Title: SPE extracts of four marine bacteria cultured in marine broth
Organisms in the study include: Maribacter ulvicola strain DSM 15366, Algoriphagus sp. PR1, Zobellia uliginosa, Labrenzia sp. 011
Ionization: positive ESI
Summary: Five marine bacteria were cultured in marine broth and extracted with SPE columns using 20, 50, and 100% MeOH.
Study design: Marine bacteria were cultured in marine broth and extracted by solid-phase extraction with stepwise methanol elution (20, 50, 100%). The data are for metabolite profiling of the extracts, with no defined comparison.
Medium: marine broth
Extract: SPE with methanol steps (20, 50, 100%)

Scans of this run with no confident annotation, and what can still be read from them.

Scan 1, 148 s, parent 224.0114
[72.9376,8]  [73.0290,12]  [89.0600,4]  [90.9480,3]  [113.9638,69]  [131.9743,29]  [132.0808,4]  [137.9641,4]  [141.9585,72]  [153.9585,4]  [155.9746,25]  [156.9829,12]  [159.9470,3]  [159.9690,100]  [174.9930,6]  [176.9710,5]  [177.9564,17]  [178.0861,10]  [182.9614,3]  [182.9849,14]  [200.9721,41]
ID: Likely inorganic or metal-containing ion. Confidence 0.80.

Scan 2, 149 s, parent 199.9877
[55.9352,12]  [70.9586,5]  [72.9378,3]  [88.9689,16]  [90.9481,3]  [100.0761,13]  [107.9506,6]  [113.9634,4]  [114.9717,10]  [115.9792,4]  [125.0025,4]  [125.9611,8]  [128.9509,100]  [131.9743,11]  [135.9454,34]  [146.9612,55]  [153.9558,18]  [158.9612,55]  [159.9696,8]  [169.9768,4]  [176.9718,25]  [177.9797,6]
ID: Likely inorganic or metal-containing ion. Confidence 0.80.

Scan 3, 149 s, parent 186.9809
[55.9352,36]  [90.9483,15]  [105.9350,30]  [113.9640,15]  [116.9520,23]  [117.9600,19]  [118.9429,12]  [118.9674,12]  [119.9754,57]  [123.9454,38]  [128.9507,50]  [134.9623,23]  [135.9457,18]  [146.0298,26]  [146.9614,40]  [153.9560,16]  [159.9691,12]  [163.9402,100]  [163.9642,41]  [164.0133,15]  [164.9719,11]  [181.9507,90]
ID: Likely inorganic or metal-containing ion. Confidence 0.80.

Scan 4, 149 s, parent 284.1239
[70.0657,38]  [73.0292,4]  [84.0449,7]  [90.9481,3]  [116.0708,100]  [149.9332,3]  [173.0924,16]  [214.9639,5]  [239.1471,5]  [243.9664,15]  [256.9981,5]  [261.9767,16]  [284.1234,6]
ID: C12H18N3O5+; most likely C12H17N3O5 as [M+H]+. No structure assigned. Confidence 0.80.
Candidates, with the chance of each: O=C1CCC(C(=O)NCC(=O)N2CCCC2C(=O)O)N1 as [M+H]+ (0.51); Glu-Gly-Pro, NC(CCC(=O)O)C(=O)NCC(=O)N1CCCC1C(=O)O as [M+H-H2O]+ (0.07); Cyclopetide 2, O=C(O)CCC1N=C(O)C2CCCN2C(=O)CN=C1O as [M+H]+ (0.03); not listed (0.39)
Peak formulas, by exact mass: 70.0657 = C4H8N+; 73.0292 = C3H5O2+; 84.0449 = C4H6NO+; 116.0708 = C5H10NO2+; 173.0924 = C7H13N2O3+; 284.1234 = C12H18N3O5+ precursor

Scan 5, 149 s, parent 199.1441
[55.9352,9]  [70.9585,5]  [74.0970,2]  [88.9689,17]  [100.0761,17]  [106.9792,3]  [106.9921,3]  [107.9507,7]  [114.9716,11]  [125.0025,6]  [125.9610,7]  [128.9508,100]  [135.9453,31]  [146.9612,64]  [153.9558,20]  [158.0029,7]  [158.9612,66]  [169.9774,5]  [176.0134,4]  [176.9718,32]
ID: Likely inorganic or metal-containing ion. Confidence 0.80.

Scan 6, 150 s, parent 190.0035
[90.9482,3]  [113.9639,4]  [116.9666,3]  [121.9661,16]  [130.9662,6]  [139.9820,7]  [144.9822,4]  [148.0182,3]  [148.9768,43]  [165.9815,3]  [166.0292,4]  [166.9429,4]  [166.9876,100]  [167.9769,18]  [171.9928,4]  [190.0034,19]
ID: Likely inorganic or metal-containing ion. Confidence 0.80.

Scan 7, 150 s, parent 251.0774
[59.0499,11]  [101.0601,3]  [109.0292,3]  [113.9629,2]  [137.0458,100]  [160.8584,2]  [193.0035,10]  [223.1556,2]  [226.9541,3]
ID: Best ion formula, uncertain: C10H11N4O4+. Confidence 0.77.
Peak formulas, by exact mass: 59.0499 = C3H7O+; 137.0458 = C5H5N4O+

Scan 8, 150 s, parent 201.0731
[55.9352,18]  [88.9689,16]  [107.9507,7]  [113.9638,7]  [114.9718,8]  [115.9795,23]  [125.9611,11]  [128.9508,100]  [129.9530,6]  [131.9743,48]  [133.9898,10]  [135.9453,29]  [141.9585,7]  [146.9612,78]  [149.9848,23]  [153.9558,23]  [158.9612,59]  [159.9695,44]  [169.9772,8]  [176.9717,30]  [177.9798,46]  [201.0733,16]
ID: Likely inorganic or metal-containing ion. Confidence 0.80.

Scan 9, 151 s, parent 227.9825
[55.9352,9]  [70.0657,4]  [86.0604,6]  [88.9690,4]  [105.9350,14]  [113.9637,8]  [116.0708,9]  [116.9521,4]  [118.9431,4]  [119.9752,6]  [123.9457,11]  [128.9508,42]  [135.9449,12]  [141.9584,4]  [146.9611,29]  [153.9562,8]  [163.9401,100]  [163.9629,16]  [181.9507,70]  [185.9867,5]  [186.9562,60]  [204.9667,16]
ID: Likely inorganic or metal-containing ion. Confidence 0.80.

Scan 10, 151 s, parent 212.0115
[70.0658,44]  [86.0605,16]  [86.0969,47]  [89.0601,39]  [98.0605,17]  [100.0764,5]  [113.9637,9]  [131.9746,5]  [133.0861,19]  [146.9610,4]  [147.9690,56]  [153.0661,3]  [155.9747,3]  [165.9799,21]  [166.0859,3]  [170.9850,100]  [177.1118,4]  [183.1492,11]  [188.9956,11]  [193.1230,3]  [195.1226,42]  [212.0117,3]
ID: Likely metal adduct ion. Confidence 0.66.

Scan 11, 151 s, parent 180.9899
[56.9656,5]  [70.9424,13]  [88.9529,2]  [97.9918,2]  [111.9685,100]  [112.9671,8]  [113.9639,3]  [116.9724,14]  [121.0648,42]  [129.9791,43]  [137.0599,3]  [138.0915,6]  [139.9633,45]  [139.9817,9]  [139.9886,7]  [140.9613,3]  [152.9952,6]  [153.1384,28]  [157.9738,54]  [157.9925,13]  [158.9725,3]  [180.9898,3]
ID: Likely inorganic or metal-containing ion. Confidence 0.80.

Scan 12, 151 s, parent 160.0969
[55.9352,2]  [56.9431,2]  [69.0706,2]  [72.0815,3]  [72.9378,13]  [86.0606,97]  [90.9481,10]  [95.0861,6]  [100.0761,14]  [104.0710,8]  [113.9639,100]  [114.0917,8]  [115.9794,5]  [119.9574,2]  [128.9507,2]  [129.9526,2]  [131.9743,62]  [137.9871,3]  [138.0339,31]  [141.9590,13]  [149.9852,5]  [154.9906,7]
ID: C7H14NO3+; most likely C7H13NO3 as [M+H]+. No structure assigned. Some main peaks are unassigned, so the spectrum may be mixed.

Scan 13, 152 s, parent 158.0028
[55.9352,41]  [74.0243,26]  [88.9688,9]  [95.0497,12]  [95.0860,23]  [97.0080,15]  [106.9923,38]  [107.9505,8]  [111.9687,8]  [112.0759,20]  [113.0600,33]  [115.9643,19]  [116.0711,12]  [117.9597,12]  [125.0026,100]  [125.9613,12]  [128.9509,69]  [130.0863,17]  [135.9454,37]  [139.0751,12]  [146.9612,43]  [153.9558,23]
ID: Reads as iron adduct ion (FeC5H10O2+). Confidence 0.97.

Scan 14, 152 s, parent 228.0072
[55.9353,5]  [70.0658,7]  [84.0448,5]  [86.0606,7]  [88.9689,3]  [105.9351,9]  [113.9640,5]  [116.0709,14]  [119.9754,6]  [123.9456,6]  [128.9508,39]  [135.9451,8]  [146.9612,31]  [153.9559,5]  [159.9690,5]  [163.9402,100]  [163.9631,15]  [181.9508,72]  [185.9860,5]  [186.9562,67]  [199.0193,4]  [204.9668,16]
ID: Likely inorganic or metal-containing ion. Confidence 0.80.

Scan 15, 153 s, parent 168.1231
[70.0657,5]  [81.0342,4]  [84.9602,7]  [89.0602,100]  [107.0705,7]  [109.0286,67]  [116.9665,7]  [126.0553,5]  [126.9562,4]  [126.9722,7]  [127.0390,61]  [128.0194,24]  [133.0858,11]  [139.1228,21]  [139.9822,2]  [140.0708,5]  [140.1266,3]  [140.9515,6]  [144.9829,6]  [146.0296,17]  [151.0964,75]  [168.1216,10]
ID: C6H18NO4+; most likely C6H14O4 as [M+NH4]+. No structure assigned.
